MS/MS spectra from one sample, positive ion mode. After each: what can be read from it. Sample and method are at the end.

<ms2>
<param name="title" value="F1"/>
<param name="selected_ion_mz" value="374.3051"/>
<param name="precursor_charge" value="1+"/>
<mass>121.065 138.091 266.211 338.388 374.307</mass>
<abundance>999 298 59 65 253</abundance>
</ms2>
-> Tentatively the lipid FA 16:1 amide of tyramine (C24H39NO2, [M+H]+). Estimated probability 0.51. tR 7.4 min.
Fragment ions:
  374.307 = C24H40NO2+ precursor
  266.211 = C16H28NO2+ (C8H12 lost)
  138.091 = C8H12NO+
  121.065 = C8H9O+

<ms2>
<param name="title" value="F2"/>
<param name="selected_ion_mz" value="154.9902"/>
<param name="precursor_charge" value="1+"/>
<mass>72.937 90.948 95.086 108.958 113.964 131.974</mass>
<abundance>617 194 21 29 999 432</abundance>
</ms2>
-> Likely inorganic or metal-containing ion. Estimated probability 0.80. tR 7.5 min.

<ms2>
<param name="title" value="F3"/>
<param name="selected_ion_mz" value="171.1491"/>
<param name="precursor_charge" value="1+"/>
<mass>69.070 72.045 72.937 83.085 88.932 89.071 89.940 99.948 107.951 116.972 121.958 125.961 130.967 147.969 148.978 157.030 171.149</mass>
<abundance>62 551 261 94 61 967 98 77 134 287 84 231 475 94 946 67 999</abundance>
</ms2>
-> Tentatively 3-Cyclohexyl-1,1-dimethylurea, CN(C)C(=O)NC1CCCCC1 or a related isomer (C9H18N2O, [M+H]+). tR 7.5 min.

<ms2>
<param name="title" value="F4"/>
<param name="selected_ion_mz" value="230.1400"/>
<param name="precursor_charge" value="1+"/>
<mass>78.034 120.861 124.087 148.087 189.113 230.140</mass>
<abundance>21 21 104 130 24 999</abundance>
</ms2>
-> Tentative composition C12H16N5+. Estimated probability 0.64. tR 7.5 min.
Fragment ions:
  230.140 = C12H16N5+ precursor
  189.113 = C10H13N4+ (C2H3N lost)
  148.087 = C8H10N3+ (C4H6N2 lost)
  124.087 = C6H10N3+ (C6H6N2 lost)
  78.034 = C5H4N+ (C7H12N4 lost)

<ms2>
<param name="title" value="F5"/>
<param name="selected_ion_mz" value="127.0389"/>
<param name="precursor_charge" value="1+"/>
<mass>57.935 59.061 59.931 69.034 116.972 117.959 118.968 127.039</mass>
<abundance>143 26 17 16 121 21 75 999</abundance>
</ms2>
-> Likely inorganic or metal-containing ion. Estimated probability 0.80. tR 7.6 min.

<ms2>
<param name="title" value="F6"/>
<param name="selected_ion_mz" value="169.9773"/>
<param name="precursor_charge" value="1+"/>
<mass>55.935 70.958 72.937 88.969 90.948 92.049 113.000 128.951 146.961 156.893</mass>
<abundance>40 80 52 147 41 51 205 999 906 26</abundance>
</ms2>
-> Likely inorganic or metal-containing ion. Estimated probability 0.80. tR 7.6 min.

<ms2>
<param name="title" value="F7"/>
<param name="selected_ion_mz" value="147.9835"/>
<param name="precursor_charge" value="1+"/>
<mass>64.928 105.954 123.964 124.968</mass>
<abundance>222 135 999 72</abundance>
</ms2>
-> Likely inorganic or metal-containing ion. Estimated probability 0.80. tR 7.6 min.

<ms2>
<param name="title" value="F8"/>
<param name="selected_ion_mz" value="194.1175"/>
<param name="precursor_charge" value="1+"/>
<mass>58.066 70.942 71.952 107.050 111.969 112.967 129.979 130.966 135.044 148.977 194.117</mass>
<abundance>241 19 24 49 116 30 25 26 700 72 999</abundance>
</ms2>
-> The ion is C11H16NO2+. This scan alone may not settle the call. Estimated probability 0.97. tR 7.6 min.
Fragment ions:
  194.117 = C11H16NO2+ precursor
  135.044 = C8H7O2+ (C3H9N lost)
  107.050 = C7H7O+ (C4H9NO lost)
  58.066 = C3H8N+ (C8H8O2 lost)
Chance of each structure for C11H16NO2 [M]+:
  47% (4-carboxyphenyl)methyl-trimethylazanium, C[N+](C)(C)Cc1ccc(C(=O)O)cc1
  53% not listed

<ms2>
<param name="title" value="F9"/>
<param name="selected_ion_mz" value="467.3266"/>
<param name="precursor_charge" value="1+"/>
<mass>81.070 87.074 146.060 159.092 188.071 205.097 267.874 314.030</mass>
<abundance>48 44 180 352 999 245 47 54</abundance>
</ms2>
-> Tentatively the lipid FA 18:2 amide of tryptophan (C29H42N2O3, [M+H]+). Estimated probability 0.69. tR 7.6 min.
Fragment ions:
  205.097 = C11H13N2O2+
  188.071 = C11H10NO2+
  159.092 = C10H11N2+
  146.060 = C9H8NO+
  81.070 = C6H9+

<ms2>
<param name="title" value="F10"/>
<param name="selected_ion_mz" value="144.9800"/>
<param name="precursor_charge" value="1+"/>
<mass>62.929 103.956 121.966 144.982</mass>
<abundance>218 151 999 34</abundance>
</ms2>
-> Likely inorganic or metal-containing ion. This scan alone may not settle the call. Estimated probability 0.78. tR 7.7 min.

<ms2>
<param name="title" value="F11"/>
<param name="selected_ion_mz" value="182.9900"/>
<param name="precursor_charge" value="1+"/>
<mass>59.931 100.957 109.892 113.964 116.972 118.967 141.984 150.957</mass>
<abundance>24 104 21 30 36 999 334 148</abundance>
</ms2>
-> Likely inorganic or metal-containing ion. Estimated probability 0.80. tR 7.7 min.

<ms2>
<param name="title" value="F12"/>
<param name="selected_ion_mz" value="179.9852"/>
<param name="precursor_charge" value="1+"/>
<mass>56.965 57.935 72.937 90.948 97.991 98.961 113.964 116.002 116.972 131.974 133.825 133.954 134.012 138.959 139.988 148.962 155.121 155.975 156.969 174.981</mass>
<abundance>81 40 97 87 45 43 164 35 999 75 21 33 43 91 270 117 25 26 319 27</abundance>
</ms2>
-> Likely iron adduct ion: FeC5H6N3O+. Estimated probability 0.97. tR 7.8 min.

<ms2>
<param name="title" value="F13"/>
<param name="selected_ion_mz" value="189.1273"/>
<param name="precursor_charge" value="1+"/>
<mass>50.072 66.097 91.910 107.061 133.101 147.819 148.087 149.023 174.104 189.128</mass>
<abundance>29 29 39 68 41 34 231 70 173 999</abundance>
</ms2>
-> The ion is C13H17O+. This scan alone may not settle the call. tR 7.8 min.

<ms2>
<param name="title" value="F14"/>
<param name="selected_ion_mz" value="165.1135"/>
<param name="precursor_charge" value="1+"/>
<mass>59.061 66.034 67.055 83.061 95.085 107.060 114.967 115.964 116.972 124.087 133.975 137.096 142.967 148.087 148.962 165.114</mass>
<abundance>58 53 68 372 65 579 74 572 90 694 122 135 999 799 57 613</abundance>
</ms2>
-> Tentative composition C8H13N4+. Estimated probability 0.80. tR 7.8 min.
Fragment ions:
  165.114 = C8H13N4+ precursor
  148.087 = C8H10N3+ (NH3 lost)
  124.087 = C6H10N3+ (C2H3N lost)
  107.060 = C6H7N2+ (C2H6N2 lost)
  83.061 = C4H7N2+ (C4H6N2 lost)
  67.055 = C5H7+ (C3H6N4 lost)
  66.034 = C4H4N+ (C4H9N3 lost)
  59.061 = C2H7N2+ (C6H6N2 lost)

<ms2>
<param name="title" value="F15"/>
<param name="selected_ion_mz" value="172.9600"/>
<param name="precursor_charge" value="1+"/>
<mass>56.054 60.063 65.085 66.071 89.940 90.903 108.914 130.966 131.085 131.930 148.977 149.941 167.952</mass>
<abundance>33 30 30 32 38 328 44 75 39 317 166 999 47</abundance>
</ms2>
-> Likely inorganic or metal-containing ion. Estimated probability 0.80. tR 7.8 min.

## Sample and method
Species: Mus musculus
Instrument: Q Exactive
Material: feces
Social defeat: SD
Strain: C57BL/6N
Latitude and longitude as deposited: 40.10 N, 107.25 W
Method: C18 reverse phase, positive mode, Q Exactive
Setting: normal light:dark cycle
Treatment: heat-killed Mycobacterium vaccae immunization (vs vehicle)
Time: day 48
Data set: ONR Primary - Stool
